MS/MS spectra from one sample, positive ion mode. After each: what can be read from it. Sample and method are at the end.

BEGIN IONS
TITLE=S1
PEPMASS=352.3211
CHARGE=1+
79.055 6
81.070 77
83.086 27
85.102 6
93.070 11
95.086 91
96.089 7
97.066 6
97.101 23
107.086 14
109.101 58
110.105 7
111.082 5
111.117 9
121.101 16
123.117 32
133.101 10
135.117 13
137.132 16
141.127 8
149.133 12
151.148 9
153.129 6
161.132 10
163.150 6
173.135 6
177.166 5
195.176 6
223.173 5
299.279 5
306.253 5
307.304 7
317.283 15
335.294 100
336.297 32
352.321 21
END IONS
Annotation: Losses from the precursor: NH3 to 335.294. Fragments: 335.294 C22H39O2+, 109.101 C8H13+, 95.086 C7H11+, 81.070 C6H9+. Tentatively the lipid FA 22:3 (C22H38O2, [M+NH4]+). Estimated probability 0.55. Retention 5.6 min.

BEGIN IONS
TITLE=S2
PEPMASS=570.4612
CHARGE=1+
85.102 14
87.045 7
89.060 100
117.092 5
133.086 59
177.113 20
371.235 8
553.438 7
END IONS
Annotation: Small ions: 133.086 C6H13O3+, 89.060 C4H9O2+, 85.102 C6H13+. Possible markers: 133.086 (polyethylene glycol unit), 89.060 (polyethylene glycol unit). Formula: undetermined. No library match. Retention 5.7 min.

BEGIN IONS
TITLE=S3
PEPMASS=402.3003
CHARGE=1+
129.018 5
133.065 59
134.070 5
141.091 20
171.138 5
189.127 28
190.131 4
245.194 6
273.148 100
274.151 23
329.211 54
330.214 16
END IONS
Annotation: Formula candidates: C25H40NO3+ (54% of fragment height). Top candidate: [M+H]+ of C25H39NO3. Under C25H40NO3+: peaks explained: 273.148 C17H21O3+, 133.065 C9H9O+. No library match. Retention 5.7 min.

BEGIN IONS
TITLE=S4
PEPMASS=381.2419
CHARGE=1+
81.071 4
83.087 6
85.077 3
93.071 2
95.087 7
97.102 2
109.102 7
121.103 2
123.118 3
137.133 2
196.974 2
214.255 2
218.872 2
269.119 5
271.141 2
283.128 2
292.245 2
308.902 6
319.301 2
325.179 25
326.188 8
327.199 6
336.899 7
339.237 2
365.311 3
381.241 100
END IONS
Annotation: Losses from the precursor: C4H8 to 325.179. Small ions: 137.133 C10H17+. Formula: undetermined. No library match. Retention 5.7 min.

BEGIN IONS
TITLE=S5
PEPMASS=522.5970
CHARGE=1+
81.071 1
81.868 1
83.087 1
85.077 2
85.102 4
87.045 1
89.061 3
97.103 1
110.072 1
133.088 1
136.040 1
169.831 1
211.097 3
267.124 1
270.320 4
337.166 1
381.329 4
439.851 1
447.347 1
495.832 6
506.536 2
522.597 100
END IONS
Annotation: Peaks explained: 85.102 C6H13+, 83.087 C6H11+. Best ion formula, uncertain: C36H76N+. Retention 5.8 min.

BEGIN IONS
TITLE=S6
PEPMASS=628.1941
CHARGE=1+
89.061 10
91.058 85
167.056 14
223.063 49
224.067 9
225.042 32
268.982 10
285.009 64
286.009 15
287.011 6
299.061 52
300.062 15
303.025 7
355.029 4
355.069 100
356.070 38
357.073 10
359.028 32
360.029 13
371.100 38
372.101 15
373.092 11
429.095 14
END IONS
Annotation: Likely siloxane background ion. Estimated probability 0.95. Retention 5.9 min.

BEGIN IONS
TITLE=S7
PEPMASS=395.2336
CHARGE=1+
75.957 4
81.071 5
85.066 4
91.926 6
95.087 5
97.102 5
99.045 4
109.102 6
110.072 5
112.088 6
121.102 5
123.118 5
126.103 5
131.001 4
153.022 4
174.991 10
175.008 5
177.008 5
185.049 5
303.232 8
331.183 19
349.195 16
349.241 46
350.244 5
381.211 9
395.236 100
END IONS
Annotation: Small ions: 121.102 C9H13+, 99.045 C5H7O2+. Formula: undetermined. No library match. Retention 5.9 min.

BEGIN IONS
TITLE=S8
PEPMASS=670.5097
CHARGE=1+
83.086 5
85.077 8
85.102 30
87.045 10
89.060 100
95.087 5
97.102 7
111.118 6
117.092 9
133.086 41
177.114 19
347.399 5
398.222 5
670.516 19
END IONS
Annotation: Main product ions: 133.086 C6H13O3+, 89.060 C4H9O2+, 87.045 C4H7O2+. Best ion formula, uncertain: C34H72NO11+. Estimated probability 0.57. Retention 5.9 min.
Ranked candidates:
CCCCCCCCCCCCCCCC(=O)OCCOCCOCCOCCOCCOCCOCCOCCOCCO as [M+NH4]+ 0.10
CCCCCCCCCCCCCOCCOCCOCCOCCOCCOCCOCCOCCOCCC(=O)OCC as [M+NH4]+ 0.10
CCCCCCCCCCCCCCCOCCOCCOCCOCCOCCOCCOCCOCCOCCC(=O)O as [M+NH4]+ 0.06
CCCCCCCCCCCCOCCOCCOCCOCCOCCOCCOCCOCCOCCOCCOCCN as [M+H]+ 0.06
none of these 0.68

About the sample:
Organism: Homo sapiens
Mass spectrometer: Q Exactive
Preparation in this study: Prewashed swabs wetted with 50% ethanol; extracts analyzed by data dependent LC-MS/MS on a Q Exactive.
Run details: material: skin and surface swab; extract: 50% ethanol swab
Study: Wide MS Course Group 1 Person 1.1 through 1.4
